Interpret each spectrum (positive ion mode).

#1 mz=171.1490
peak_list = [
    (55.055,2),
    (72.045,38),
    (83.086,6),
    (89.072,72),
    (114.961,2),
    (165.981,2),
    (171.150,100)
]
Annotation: By mass alone: 89.072 C3H9N2O+, 83.086 C6H11+, 72.045 C3H6NO+. RT 18.0 min.

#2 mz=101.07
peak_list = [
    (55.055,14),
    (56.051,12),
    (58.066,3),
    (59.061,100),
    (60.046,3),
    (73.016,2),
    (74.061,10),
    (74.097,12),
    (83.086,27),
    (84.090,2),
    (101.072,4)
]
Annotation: By mass alone: 74.061 C3H8NO+, 59.061 C2H7N2+, 56.051 C3H6N+, 55.055 C4H7+. RT 18.0 min.

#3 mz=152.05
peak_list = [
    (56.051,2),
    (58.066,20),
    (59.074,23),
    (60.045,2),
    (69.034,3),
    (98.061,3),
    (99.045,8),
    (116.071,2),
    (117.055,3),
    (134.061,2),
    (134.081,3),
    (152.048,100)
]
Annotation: By mass alone: 60.045 C2H6NO+, 58.066 C3H8N+, 56.051 C3H6N+. RT 18.1 min.

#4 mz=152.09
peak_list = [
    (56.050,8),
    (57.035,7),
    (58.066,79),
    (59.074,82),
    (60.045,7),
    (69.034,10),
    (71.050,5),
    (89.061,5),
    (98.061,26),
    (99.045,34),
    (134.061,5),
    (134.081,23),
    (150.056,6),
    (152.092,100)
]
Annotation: By mass alone: 134.081 C5H12NO3+. RT 18.1 min.

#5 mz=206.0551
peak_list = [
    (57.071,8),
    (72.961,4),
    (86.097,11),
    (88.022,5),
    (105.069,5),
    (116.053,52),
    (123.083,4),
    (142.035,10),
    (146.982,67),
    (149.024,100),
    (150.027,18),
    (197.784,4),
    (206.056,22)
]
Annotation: No annotation. RT 18.2 min.

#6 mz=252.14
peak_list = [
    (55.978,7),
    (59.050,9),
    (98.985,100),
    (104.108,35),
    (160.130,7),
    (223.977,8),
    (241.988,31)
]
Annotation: By mass alone: 104.108 C5H14NO+, 59.050 C3H7O+. Possible markers: 104.108 (choline). RT 18.2 min.

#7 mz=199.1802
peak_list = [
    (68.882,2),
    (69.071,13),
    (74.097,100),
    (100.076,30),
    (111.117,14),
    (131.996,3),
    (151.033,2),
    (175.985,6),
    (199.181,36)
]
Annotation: By mass alone: 111.117 C8H15+, 100.076 C5H10NO+, 74.097 C4H12N+, 69.071 C5H9+. RT 18.2 min.

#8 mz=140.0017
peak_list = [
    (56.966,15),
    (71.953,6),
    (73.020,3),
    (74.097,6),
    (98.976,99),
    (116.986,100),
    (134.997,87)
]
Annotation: Likely inorganic or metal-containing ion. Estimated probability 0.80. RT 18.2 min.

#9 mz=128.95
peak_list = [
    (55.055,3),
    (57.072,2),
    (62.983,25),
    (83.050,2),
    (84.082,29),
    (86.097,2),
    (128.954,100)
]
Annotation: Unknown. RT 18.3 min.

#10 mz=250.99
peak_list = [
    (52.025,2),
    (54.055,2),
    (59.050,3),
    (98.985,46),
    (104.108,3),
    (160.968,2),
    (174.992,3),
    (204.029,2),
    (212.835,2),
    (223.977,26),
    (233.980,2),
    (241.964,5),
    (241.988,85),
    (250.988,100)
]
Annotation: Likely inorganic or metal-containing ion. Estimated probability 0.80. RT 18.3 min.

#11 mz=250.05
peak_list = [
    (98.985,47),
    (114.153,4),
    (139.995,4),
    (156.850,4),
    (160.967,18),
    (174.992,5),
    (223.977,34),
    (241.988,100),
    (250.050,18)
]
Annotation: Likely inorganic or metal-containing ion. Estimated probability 0.80. RT 18.3 min.

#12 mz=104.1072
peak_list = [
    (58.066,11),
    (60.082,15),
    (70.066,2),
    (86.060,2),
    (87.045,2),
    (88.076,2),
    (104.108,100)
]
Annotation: By mass alone: 88.076 C4H10NO+, 60.082 C3H10N+, 58.066 C3H8N+. RT 18.3 min.

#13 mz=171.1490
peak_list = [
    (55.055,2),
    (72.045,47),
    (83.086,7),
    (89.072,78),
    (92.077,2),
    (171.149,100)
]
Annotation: By mass alone: 89.072 C3H9N2O+, 83.086 C6H11+, 72.045 C3H6NO+. RT 18.4 min.

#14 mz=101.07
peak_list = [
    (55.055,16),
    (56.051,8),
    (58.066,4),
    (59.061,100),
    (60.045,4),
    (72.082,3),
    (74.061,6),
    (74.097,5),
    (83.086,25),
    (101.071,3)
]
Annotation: By mass alone: 74.061 C3H8NO+, 59.061 C2H7N2+, 56.051 C3H6N+, 55.055 C4H7+. RT 18.4 min.

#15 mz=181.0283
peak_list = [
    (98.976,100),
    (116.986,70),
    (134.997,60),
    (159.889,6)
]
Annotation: Likely calcium adduct ion: CaC9H10Na+. Estimated probability 0.95. RT 18.5 min.

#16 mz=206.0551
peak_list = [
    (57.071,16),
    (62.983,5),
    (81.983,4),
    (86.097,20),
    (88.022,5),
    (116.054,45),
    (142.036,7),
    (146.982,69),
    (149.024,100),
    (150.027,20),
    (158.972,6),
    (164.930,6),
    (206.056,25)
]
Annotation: Unknown. RT 18.5 min.

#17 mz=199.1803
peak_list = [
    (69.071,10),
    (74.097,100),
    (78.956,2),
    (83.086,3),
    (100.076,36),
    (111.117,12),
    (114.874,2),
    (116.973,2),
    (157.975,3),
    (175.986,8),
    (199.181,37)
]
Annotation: By mass alone: 111.117 C8H15+, 100.076 C5H10NO+, 74.097 C4H12N+, 69.071 C5H9+. RT 18.5 min.

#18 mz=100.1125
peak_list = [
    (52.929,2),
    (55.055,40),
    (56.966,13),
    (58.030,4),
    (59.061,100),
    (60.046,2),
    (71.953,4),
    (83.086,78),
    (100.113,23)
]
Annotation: By mass alone: 83.086 C6H11+, 55.055 C4H7+. RT 18.6 min.

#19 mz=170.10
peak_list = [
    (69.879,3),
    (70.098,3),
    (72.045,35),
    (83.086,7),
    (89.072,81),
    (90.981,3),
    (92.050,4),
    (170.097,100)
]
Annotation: By mass alone: 83.086 C6H11+. RT 18.6 min.

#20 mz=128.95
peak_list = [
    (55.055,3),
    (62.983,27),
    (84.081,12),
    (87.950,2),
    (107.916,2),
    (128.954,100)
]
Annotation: Not annotated. RT 18.6 min.

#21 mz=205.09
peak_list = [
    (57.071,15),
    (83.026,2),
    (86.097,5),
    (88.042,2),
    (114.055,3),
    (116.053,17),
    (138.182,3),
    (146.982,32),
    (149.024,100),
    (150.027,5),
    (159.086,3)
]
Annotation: Tentative composition C8H14NO5+. What was isolated is the M+1 isotope of that ion. RT 18.6 min.

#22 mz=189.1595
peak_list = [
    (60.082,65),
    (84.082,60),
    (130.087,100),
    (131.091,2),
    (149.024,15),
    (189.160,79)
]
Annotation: By mass alone: 84.082 C5H10N+, 60.082 C3H10N+. Possible markers: 84.082 (lysine or pipecolate immonium). RT 18.6 min.

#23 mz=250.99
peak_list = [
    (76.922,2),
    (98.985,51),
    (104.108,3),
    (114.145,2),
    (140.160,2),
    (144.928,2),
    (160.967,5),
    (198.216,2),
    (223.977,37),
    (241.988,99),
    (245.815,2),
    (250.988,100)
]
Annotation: Likely inorganic or metal-containing ion. Estimated probability 0.80. RT 18.7 min.

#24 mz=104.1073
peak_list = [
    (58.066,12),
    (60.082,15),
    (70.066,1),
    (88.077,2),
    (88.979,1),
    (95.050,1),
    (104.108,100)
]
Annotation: By mass alone: 88.077 C4H10NO+, 60.082 C3H10N+, 58.066 C3H8N+. RT 18.7 min.

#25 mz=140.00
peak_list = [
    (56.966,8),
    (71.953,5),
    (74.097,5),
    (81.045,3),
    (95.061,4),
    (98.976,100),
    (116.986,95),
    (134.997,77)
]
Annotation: Likely inorganic or metal-containing ion. Estimated probability 0.80. RT 18.7 min.

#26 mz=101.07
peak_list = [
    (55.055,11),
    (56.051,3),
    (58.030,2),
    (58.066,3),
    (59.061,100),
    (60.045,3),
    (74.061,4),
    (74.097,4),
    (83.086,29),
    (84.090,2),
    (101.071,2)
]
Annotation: By mass alone: 59.061 C2H7N2+, 55.055 C4H7+. RT 18.8 min.

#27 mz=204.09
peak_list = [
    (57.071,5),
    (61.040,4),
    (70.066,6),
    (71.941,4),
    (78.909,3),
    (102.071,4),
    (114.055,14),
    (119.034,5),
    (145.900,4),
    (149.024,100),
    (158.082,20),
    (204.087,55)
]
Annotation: By mass alone: 70.066 C4H8N+, 57.071 C4H9+. RT 18.8 min.

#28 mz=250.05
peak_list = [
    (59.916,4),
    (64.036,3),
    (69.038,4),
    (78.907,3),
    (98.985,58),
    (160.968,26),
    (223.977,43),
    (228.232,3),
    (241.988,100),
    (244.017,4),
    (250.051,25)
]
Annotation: Likely inorganic or metal-containing ion. Estimated probability 0.80. RT 18.8 min.

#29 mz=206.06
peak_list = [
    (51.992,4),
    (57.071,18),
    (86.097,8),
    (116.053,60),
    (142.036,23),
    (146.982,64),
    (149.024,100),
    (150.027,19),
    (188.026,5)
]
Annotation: By mass alone: 86.097 C5H12N+, 57.071 C4H9+. RT 18.9 min.

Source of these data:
Source: Microbacterium_sp
Acquired on: Q Exactive
Preparation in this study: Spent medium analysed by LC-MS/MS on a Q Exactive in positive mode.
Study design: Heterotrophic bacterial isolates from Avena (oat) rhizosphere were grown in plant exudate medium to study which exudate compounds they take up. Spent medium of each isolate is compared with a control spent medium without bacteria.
Treatment: bacterial isolate incubation in plant exudates
Method: Q Exactive, positive mode, LC-MS/MS
Strain: URHA0036
Material: spent medium
Dataset: Avena isolates exudates uptake
Keywords: Avena, isolates, exudates, uptake
Repository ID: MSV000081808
